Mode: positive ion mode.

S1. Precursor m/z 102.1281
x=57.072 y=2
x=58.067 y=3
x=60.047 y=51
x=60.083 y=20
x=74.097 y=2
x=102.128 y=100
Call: Ion formula probably C6H16N+. tR 493 s.

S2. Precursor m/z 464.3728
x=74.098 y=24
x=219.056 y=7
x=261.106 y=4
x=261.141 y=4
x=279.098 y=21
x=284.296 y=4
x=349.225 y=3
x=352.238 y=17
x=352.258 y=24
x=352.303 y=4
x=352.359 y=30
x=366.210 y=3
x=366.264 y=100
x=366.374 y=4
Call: Ion formula probably C28H50NO4+. A better scan would help confirm this. tR 493 s.
Annotated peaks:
- 366.374 = C24H48NO+ (C4H2O3 lost)
- 366.264 = C21H36NO4+ (C7H14 lost)
- 352.258 = C21H36O4+•

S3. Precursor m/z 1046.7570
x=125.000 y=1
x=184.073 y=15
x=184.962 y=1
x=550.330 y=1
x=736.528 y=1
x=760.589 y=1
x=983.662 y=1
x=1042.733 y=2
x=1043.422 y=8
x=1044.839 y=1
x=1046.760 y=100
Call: C64H105NO8P+; most likely C64H104NO8P as [M+H]+. No structure assigned. tR 495 s.
Annotated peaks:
- 1046.760 = C64H105NO8P+ precursor
- 184.073 = C5H15NO4P+
- 125.000 = C2H6O4P+

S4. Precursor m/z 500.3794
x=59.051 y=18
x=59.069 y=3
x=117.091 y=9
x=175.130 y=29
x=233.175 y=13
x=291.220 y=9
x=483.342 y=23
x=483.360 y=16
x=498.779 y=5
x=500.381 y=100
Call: Ion formula probably C24H54NO9+. The call may need more than this one scan. tR 496 s.

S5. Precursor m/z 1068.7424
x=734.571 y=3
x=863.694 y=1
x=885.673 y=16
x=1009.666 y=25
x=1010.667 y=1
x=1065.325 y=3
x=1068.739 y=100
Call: C64H104NNaO8P+; most likely C64H104NO8P as [M+Na]+. No structure assigned. A better scan would help confirm this. tR 497 s.
Annotated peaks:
- 1068.739 = C64H104NNaO8P+ precursor
- 1009.666 = C61H95NaO8P+ (C3H9N lost)
- 863.694 = C59H91O4+

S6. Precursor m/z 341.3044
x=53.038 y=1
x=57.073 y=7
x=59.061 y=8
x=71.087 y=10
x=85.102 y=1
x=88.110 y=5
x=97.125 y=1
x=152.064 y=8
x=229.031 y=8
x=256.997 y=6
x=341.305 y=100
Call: Composition C21H41O3+; not identified further. May be an in-source fragment. tR 503 s.

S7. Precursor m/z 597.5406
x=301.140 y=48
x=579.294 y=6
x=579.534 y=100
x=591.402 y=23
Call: Ion formula probably C37H73O5+. Another ion of the same compound would help confirm this. tR 504 s.
Annotated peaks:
- 579.534 = C37H71O4+ (H2O lost)

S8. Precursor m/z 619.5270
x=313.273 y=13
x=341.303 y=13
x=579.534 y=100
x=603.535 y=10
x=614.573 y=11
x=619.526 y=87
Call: Ion formula probably C37H72NaO5+. tR 504 s.
Annotated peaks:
- 619.526 = C37H72NaO5+ precursor
- 341.303 = C21H41O3+
- 313.273 = C19H37O3+

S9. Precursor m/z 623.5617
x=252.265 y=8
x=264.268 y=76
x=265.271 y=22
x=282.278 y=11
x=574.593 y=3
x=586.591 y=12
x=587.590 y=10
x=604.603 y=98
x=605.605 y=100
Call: Ion formula probably C39H75O5+. Much of the strong signal is not assigned to this ion. tR 506 s.

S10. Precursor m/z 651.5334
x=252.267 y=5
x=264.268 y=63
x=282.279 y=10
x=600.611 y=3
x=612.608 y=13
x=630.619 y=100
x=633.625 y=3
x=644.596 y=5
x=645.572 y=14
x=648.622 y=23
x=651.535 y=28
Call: Reads as inorganic or metal-containing ion. tR 507 s.

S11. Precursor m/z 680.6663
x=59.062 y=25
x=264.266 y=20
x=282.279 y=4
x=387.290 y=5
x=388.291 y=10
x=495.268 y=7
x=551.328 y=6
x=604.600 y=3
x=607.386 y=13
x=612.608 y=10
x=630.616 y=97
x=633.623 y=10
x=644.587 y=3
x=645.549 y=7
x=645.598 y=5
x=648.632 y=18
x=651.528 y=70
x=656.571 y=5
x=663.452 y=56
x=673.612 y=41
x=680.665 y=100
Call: Reads as inorganic or metal-containing ion. A better scan would help confirm this. tR 507 s.

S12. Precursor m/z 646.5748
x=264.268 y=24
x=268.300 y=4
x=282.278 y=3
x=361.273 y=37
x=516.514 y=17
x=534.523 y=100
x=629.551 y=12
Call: Ion formula probably C41H76NO4+. A better scan would help confirm this. tR 510 s.
Annotated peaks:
- 629.551 = C41H73O4+ (NH3 lost)
- 534.523 = C35H68NO2+ (C6H8O2 lost)
- 516.514 = C35H66NO+ (C6H10O3 lost)
- 361.273 = C23H37O3+
- 264.268 = C18H34N+

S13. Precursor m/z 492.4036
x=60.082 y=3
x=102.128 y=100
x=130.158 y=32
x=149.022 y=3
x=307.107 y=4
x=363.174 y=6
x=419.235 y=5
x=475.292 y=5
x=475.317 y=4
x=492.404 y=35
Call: Ion formula probably C30H54NO4+. A better scan would help confirm this. tR 512 s.
Annotated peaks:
- 492.404 = C30H54NO4+ precursor
- 130.158 = C8H20N+
- 102.128 = C6H16N+

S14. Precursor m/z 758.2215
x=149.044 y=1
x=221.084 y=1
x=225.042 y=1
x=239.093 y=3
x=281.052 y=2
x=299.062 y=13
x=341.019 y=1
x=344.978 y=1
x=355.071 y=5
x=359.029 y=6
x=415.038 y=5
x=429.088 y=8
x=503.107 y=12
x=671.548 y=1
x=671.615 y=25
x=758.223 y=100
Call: Reads as siloxane background ion. tR 513 s.

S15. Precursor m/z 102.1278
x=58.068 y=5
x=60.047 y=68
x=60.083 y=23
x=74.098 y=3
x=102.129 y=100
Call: Ion formula probably C6H16N+. tR 513 s.

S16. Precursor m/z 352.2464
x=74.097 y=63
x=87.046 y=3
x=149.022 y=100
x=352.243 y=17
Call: Composition C20H34NO4+; not identified further. A better scan would help confirm this. tR 514 s.
Annotated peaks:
- 149.022 = C8H5O3+
- 74.097 = C4H12N+

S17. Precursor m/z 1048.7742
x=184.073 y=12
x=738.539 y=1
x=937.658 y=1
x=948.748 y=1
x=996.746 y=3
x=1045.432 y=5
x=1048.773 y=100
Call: Ion formula probably C64H107NO8P+. tR 516 s.
Annotated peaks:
- 1048.773 = C64H107NO8P+ precursor
- 996.746 = C60H103NO8P+ (C4H4 lost)
- 948.748 = C63H98NO5+ (CH9O3P lost)
- 738.539 = C42H77NO7P+
- 184.073 = C5H15NO4P+

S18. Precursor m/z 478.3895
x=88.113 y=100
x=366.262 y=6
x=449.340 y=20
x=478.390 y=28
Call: Ion formula probably C29H52NO4+. tR 517 s.
Annotated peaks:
- 478.390 = C29H52NO4+ precursor
- 366.262 = C21H36NO4+ (C8H16 lost)
- 88.113 = C5H14N+

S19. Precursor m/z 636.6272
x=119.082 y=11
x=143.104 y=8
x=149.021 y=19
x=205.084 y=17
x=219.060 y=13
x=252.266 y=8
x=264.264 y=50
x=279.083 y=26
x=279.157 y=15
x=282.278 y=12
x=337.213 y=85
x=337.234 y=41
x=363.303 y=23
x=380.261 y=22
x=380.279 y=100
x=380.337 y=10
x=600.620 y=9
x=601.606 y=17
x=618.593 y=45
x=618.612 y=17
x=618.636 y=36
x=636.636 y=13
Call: Ion formula probably C41H82NO3+. Much of the strong signal is not assigned to this ion. tR 521 s.

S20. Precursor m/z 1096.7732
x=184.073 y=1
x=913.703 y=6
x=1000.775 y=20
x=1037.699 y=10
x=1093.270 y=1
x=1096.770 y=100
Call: Ion formula probably C66H108NNaO8P+. tR 523 s.

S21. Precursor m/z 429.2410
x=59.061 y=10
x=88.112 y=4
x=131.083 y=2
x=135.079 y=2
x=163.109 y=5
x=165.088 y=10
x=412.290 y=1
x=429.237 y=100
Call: By mass alone: 88.112 C5H14N+, 59.061 C2H7N2+. tR 524 s.

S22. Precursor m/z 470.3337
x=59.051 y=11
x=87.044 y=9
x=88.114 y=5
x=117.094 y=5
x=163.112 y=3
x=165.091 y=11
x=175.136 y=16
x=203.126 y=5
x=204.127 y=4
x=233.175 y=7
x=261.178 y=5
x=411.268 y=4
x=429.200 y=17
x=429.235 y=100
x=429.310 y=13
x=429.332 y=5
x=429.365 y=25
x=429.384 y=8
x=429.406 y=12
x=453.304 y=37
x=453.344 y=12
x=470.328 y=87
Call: Mass differences fit NH3 to 453.304. By mass alone: 87.044 C4H7O2+. tR 524 s.

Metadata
Organism or sample type: Mus musculus
Time: 1 year old
Method: QTOF positive mode
Genotype: ABCA1/ABCG1 double knockout, macrophage specific (LysM Cre)
Material: retinal tissue
Sex: female
Project: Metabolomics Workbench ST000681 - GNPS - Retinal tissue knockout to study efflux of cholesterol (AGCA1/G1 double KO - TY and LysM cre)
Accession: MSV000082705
